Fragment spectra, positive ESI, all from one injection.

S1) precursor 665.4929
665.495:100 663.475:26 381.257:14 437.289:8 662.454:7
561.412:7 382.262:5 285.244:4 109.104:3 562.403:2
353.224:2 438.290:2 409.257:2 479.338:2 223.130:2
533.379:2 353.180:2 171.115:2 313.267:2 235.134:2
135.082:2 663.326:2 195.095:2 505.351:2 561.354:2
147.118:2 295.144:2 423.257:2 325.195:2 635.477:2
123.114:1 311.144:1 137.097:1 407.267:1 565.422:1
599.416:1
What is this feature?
Ion formula probably C37H70NaO8+. Another ion of the same compound would help confirm this. Observed at 8.5 min.

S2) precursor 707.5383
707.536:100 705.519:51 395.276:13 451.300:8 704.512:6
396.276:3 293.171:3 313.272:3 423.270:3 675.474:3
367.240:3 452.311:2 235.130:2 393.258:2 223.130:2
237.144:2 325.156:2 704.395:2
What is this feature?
Ion formula C38H77NO8P+; adduct and structure open. What was isolated is the M+1 isotope of that ion. Observed at 8.7 min.

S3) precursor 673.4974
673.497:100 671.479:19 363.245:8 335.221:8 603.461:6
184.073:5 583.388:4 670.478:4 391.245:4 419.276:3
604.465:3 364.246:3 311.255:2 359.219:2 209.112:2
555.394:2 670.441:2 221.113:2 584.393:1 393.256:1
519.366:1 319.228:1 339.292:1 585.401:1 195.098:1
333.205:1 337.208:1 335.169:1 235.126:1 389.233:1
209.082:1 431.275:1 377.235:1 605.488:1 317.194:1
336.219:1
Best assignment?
Ion formula probably C39H70NaO7+. Another ion of the same compound would help confirm this. Observed at 8.7 min.

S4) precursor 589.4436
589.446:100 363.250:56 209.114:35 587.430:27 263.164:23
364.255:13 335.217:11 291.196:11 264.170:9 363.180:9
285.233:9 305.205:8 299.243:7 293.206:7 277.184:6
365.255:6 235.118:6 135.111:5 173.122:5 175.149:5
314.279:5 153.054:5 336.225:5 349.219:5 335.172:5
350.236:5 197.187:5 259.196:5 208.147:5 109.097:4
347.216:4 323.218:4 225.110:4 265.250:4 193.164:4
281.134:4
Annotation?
Ion formula probably C34H62NaO6+. Another ion of the same compound would help confirm this. (p = 0.63). Observed at 8.8 min.
Fragment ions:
  153.054 = C8H9O3+
  175.149 = C13H19+
  209.114 = C10H18NaO3+
  235.118 = C10H19O6+
  291.196 = C18H27O3+
  293.206 = C16H30NaO3+
  323.218 = C17H32NaO4+
  335.217 = C18H32NaO4+
  347.216 = C19H32NaO4+
  363.180 = C18H28NaO6+
  589.446 = C34H62NaO6+ (precursor)

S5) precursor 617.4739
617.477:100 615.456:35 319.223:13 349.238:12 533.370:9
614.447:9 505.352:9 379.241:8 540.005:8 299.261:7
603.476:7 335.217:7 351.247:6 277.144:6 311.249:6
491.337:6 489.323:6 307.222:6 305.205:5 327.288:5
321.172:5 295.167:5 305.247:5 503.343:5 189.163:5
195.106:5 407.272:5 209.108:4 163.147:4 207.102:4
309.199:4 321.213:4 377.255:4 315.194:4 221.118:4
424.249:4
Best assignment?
Ion formula probably C36H66NaO6+. This scan alone may not settle the call. Observed at 8.8 min.

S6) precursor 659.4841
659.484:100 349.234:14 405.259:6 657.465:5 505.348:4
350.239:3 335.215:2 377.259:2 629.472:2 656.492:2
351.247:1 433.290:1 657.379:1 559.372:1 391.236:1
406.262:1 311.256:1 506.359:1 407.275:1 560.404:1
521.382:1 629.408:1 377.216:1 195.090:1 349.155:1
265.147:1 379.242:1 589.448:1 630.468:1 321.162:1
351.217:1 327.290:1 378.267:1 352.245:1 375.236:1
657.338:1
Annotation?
Ion formula probably C40H67O7+. Another ion of the same compound would help confirm this. (p = 0.66). Observed at 8.8 min.
Fragment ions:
  311.256 = C19H35O3+
  321.162 = C25H21+
  327.290 = C20H39O3+
  349.234 = C21H33O4+
  351.217 = C20H31O5+
  405.259 = C24H37O5+
  407.275 = C24H39O5+
  433.290 = C26H41O5+
  505.348 = C30H49O6+
  521.382 = C31H53O6+
  589.448 = C36H61O6+
  629.472 = C39H65O6+
  659.484 = C40H67O7+ (precursor)

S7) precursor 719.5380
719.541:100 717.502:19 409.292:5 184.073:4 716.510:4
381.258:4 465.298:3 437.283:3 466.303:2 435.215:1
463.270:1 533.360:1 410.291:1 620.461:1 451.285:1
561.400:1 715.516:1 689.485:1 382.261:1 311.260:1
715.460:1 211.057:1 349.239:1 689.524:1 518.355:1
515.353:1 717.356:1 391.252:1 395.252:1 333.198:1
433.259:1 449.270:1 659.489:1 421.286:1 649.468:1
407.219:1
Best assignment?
Ion formula probably C39H77NO8P+. What was isolated is the M+1 isotope of that ion. Observed at 8.9 min.

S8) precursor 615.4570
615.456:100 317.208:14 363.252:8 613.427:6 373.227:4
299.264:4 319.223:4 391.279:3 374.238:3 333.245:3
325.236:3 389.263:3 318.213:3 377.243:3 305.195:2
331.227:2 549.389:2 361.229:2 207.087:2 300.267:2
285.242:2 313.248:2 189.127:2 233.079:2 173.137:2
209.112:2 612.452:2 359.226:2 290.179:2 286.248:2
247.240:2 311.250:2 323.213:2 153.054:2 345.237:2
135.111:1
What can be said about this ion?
Ion formula probably C36H64NaO6+. (p = 0.53). Observed at 8.9 min.
Fragment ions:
  153.054 = C8H9O3+
  189.127 = C13H17O+
  207.087 = C8H15O6+
  285.242 = C17H33O3+
  305.195 = C15H29O6+
  313.248 = C20H34NaO+
  319.223 = C18H32NaO3+
  345.237 = C20H34NaO3+
  389.263 = C22H38NaO4+
  391.279 = C22H40NaO4+
  615.456 = C36H64NaO6+ (precursor)

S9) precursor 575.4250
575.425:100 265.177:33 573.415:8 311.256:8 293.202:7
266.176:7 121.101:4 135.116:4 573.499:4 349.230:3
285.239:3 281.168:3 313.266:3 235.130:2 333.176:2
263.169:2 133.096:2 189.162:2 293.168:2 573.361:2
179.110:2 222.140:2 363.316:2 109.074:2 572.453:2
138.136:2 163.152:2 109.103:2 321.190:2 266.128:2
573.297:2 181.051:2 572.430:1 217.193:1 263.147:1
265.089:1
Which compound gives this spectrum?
By mass alone: 121.101 C9H13+. Candidate ion formulas, none certain: C30H59N2O8+, score 0.12. Observed at 8.9 min.

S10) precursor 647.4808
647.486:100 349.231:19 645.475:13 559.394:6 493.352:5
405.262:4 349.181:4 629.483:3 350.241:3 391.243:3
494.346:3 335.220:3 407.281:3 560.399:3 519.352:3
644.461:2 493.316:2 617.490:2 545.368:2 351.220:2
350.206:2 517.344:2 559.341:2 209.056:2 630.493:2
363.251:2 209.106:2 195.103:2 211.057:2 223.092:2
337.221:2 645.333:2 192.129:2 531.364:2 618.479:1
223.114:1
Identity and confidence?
Ion formula probably C37H68NaO7+. This scan alone may not settle the call. Observed at 8.9 min.

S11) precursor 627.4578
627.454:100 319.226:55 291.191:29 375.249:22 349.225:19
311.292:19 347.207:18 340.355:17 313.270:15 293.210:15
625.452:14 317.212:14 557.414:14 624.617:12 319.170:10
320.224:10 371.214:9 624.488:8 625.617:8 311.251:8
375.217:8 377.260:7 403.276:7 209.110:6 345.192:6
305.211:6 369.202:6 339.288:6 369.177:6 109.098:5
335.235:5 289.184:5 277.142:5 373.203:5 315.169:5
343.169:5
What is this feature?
Ion formula probably C37H64NaO6+. Another ion of the same compound would help confirm this. (p = 0.77). Observed at 9.0 min.
Fragment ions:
  291.191 = C16H28NaO3+
  305.211 = C19H29O3+
  311.292 = C20H39O2+
  317.212 = C20H29O3+
  369.202 = C21H30NaO4+
  627.454 = C37H64NaO6+ (precursor)

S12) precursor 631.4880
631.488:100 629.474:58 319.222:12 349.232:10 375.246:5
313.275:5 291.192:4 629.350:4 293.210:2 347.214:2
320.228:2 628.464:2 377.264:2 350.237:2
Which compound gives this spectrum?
Ion formula C37H68NaO6+; adduct and structure open. Observed at 9.0 min.

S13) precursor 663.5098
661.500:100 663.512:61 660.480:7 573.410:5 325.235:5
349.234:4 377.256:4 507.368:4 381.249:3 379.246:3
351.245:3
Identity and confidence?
Ion formula probably C38H72NaO7+. This scan alone may not settle the call. Observed at 9.0 min.

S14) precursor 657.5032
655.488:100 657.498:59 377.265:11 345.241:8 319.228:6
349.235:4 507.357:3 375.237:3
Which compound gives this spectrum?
Ion formula probably C39H70NaO6+. This scan alone may not settle the call. Observed at 9.1 min.

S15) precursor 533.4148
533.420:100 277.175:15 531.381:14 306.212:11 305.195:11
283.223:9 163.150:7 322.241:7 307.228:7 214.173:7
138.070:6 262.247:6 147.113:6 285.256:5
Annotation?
Ion formula probably C31H58NaO5+. This scan alone may not settle the call. Observed at 9.1 min.

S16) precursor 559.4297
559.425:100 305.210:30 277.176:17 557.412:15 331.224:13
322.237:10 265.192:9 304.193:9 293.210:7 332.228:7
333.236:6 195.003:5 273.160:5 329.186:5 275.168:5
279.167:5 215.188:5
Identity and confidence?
Candidate ion formulas, none certain: C30H59N2O7+, score 0.17. Observed at 9.1 min.

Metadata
Source given for the study: animalia
Mass spectrometer: maXis
Preparation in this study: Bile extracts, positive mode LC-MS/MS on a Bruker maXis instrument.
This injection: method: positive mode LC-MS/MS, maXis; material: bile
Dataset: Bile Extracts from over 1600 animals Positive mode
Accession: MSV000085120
